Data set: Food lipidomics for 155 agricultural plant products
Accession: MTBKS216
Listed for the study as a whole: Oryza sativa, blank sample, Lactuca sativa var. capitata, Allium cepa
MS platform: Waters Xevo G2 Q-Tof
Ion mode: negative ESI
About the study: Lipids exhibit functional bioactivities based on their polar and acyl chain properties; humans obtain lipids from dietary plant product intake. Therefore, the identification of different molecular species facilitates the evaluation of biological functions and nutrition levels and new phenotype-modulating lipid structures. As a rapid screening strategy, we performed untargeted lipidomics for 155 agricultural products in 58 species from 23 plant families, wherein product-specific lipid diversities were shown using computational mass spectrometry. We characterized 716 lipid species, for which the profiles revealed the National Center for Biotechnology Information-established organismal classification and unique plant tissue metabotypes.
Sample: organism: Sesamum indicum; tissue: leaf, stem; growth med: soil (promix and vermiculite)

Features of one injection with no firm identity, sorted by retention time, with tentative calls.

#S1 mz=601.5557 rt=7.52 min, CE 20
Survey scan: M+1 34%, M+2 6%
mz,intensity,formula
557.563,100,C39H73O-
601.558,57,precursor
558.566,23,
559.571,12,
559.545,11,C38H71O2-
557.502,7,
560.559,7,
Assignment: Likely formula C40H74O3 ([M-H]-, ion C40H73O3-). A better scan would help confirm this.
Structure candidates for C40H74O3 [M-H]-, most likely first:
  3-[(E)-hexatriacont-1-enyl]oxolane-2,5-dione, CCCCCCCCCCCCCCCCCCCCCCCCCCCCCCCCCCC=CC1CC(=O)OC1=O (6%)
  CCCCCCCCCCCCCCCCCCCCCCCCCCCCCCCCCCCc1cc(O)cc(=O)o1 (in silico) (3%)
  other (91%)

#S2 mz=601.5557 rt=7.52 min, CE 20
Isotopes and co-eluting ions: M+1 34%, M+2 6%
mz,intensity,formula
557.563,100,C39H73O-
601.556,41,precursor
558.561,33,
559.552,21,C38H71O2-
560.557,8,
558.703,6,
289.769,5,
Assignment: Likely formula C40H74O3 ([M-H]-, ion C40H73O3-). A better scan would help confirm this.
Structure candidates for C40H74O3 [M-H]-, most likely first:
  3-[(E)-hexatriacont-1-enyl]oxolane-2,5-dione, CCCCCCCCCCCCCCCCCCCCCCCCCCCCCCCCCCC=CC1CC(=O)OC1=O (6%)
  CCCCCCCCCCCCCCCCCCCCCCCCCCCCCCCCCCCc1cc(O)cc(=O)o1 (in silico) (3%)
  other (91%)

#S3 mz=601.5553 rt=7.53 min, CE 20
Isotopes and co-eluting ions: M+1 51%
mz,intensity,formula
557.566,100,C39H73O-
558.570,44,
559.539,29,
560.544,14,
Assignment: Likely formula C40H74O3 ([M-H]-, ion C40H73O3-). A better scan would help confirm this.
Structure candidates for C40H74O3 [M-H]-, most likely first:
  3-[(E)-hexatriacont-1-enyl]oxolane-2,5-dione, CCCCCCCCCCCCCCCCCCCCCCCCCCCCCCCCCCC=CC1CC(=O)OC1=O (6%)
  CCCCCCCCCCCCCCCCCCCCCCCCCCCCCCCCCCCc1cc(O)cc(=O)o1 (in silico) (3%)
  other (91%)
